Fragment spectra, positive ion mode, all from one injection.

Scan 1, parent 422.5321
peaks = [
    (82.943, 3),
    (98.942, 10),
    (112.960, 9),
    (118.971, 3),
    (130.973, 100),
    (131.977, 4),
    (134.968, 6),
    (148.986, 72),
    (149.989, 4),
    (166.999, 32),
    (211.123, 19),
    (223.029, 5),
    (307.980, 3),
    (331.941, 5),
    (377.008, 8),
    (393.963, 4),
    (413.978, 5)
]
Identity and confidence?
Likely inorganic or metal-containing ion. Estimated probability 0.80. Retention time: 0.1 min.

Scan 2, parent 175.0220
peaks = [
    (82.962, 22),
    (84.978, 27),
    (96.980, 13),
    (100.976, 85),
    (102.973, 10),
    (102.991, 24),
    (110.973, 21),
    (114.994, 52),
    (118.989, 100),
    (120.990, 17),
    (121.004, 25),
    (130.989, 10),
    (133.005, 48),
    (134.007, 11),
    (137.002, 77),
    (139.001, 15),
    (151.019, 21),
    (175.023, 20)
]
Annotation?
Neutral losses: 2 H2O to 139.001, 3 H2O to 120.990. Retention time: 0.3 min.

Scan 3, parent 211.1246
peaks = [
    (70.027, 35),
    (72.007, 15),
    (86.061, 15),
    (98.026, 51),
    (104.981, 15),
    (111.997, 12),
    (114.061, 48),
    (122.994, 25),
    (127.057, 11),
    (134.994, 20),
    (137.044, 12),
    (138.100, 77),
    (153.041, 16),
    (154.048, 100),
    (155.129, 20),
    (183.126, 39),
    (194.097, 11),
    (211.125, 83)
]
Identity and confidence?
Neutral losses: NH3 to 194.097. Retention time: 0.6 min.

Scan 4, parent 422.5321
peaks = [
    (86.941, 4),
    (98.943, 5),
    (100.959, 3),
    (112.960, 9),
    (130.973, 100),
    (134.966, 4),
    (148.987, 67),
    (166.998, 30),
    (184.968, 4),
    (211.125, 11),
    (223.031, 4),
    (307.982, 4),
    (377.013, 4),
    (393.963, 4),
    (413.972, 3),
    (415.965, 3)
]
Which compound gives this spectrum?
Likely inorganic or metal-containing ion. Estimated probability 0.80. Retention time: 0.6 min.

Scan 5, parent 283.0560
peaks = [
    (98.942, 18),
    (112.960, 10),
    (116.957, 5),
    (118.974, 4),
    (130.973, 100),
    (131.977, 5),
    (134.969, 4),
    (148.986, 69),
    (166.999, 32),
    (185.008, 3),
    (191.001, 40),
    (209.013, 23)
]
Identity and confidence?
Likely inorganic or metal-containing ion. Estimated probability 0.80. Retention time: 0.9 min.

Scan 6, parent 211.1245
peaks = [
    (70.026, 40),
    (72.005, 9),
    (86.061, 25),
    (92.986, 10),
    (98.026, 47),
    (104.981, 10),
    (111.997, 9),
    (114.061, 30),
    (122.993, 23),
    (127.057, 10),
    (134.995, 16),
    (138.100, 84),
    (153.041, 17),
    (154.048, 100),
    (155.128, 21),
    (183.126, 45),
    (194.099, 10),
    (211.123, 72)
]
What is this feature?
Unassigned. Retention time: 1.2 min.

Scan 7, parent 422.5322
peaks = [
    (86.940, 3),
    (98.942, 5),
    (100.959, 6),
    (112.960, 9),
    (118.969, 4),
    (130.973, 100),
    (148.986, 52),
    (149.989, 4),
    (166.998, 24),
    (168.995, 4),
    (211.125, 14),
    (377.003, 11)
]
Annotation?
Likely inorganic or metal-containing ion. Estimated probability 0.80. Retention time: 1.3 min.

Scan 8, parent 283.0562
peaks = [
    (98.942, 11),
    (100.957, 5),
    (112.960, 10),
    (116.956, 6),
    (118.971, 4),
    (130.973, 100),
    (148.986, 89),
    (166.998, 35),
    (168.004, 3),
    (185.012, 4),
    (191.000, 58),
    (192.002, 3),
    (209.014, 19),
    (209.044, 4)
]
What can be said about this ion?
Likely inorganic or metal-containing ion. Estimated probability 0.80. Retention time: 1.7 min.

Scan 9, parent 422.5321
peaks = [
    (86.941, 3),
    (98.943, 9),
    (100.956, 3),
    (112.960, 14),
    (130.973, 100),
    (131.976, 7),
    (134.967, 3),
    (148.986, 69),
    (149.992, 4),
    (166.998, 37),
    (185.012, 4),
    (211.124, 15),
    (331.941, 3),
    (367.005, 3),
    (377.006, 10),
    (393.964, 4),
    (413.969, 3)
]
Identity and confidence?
Likely inorganic or metal-containing ion. Estimated probability 0.80. Retention time: 1.8 min.

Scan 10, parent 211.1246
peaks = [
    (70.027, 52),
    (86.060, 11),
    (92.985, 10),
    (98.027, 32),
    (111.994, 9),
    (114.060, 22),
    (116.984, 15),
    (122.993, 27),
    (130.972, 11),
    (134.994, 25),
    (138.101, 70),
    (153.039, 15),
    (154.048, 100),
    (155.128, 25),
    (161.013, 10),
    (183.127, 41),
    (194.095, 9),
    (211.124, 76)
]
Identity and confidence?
Unassigned. Retention time: 1.9 min.

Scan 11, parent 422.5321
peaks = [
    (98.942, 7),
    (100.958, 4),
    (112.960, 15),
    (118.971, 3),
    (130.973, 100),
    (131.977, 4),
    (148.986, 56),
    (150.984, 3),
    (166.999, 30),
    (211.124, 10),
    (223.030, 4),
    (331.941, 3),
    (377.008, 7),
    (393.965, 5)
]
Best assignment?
Likely inorganic or metal-containing ion. Estimated probability 0.80. Retention time: 2.5 min.

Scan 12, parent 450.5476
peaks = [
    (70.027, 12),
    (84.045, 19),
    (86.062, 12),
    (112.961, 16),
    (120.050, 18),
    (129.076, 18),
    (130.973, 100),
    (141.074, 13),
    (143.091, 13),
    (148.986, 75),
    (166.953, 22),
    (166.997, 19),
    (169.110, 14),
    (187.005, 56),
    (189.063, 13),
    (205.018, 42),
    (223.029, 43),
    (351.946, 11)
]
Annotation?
Low-mass fragments fit 84.045 C4H6NO+. Often a marker: 84.045 (glutamate or glutamine fragment); isomers are possible. Retention time: 2.7 min.

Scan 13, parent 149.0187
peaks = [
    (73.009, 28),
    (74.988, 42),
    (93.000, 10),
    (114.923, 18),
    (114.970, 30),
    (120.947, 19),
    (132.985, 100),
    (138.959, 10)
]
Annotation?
Likely inorganic or metal-containing ion. Estimated probability 0.80. Retention time: 2.9 min.

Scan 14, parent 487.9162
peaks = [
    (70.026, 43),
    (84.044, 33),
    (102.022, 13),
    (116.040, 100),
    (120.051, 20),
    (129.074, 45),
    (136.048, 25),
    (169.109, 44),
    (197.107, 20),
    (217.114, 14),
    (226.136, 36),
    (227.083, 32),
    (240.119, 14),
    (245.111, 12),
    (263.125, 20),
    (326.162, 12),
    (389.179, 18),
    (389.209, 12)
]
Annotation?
Low-mass fragments fit 84.044 C4H6NO+. Often a marker: 84.044 (glutamate or glutamine fragment); isomers are possible. Retention time: 3.0 min.

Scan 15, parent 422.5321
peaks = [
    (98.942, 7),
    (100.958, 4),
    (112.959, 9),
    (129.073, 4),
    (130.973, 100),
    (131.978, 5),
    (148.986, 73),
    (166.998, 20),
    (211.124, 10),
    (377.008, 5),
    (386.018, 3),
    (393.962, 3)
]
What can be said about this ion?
Likely inorganic or metal-containing ion. Estimated probability 0.80. Retention time: 3.1 min.

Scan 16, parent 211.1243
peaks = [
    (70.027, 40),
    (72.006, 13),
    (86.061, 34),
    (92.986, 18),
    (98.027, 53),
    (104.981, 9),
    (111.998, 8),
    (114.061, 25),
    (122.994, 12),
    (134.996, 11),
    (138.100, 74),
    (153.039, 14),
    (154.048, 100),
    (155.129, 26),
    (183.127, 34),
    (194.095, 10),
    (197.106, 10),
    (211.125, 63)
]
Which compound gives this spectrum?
Unknown. Retention time: 3.2 min.

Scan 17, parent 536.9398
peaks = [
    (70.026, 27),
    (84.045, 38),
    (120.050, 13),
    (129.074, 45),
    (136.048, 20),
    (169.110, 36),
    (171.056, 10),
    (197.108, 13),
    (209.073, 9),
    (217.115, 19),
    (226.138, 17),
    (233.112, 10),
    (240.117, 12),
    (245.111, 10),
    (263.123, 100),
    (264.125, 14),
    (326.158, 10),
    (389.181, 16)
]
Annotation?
Low-mass fragments fit 84.045 C4H6NO+. Often a marker: 84.045 (glutamate or glutamine fragment); isomers are possible. Retention time: 3.2 min.

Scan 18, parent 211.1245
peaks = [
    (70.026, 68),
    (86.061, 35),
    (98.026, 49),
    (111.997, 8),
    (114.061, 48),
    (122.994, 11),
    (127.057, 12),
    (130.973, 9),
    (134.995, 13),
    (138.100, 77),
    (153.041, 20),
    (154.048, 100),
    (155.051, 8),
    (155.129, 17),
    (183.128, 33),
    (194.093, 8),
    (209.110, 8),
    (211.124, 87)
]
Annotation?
No confident match or formula. Retention time: 3.7 min.

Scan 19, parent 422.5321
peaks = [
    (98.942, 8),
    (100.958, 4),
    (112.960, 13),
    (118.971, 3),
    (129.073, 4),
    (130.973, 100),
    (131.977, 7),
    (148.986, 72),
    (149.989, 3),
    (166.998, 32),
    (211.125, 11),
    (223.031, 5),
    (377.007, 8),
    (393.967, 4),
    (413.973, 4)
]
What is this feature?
Likely inorganic or metal-containing ion. Estimated probability 0.80. Retention time: 3.7 min.

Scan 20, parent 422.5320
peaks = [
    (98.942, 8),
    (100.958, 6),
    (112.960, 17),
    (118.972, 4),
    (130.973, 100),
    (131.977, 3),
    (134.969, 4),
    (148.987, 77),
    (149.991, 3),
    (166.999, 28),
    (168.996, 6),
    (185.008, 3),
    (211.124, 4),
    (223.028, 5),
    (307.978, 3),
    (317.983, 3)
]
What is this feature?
Likely inorganic or metal-containing ion. Estimated probability 0.80. Retention time: 4.4 min.

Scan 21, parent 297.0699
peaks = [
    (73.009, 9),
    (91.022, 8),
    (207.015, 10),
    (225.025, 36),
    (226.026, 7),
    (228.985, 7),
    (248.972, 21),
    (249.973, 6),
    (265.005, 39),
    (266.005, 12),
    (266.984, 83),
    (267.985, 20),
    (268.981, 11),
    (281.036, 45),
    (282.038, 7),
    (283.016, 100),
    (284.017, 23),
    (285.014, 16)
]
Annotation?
Likely metal adduct ion. Estimated probability 0.70. Retention time: 4.8 min.

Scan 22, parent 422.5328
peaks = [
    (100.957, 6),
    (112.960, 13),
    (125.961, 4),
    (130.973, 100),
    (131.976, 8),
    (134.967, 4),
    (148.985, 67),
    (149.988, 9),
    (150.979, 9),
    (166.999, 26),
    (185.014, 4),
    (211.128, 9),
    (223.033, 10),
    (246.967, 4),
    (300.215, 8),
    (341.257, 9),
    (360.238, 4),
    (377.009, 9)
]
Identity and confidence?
Likely inorganic or metal-containing ion. Estimated probability 0.80. Retention time: 5.1 min.

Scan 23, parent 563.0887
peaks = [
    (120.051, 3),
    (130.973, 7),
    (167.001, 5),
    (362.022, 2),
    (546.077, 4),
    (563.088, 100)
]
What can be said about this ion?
Likely inorganic or metal-containing ion. This scan alone may not settle the call. Estimated probability 0.78. Retention time: 5.2 min.

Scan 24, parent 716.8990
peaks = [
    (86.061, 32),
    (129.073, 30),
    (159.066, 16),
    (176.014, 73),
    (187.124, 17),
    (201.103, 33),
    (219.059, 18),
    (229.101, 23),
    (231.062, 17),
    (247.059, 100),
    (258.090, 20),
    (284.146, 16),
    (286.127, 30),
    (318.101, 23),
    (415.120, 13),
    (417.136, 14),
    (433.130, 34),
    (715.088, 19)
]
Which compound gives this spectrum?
Low-mass fragments fit 159.066 C7H11O4+. Retention time: 5.2 min.

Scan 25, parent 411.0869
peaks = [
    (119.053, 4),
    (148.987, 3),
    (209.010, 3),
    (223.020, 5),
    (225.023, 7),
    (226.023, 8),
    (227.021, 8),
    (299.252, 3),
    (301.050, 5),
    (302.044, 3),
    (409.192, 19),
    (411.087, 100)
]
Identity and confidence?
Likely metal adduct ion. Estimated probability 0.53. Retention time: 5.3 min.

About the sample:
Acquired on: impact HD
Preparation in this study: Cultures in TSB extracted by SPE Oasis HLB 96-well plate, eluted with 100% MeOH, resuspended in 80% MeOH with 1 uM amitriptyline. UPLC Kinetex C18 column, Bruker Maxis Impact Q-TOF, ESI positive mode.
Run type: pooled QC
Title: Human Skin Microbiome Isolates
MassIVE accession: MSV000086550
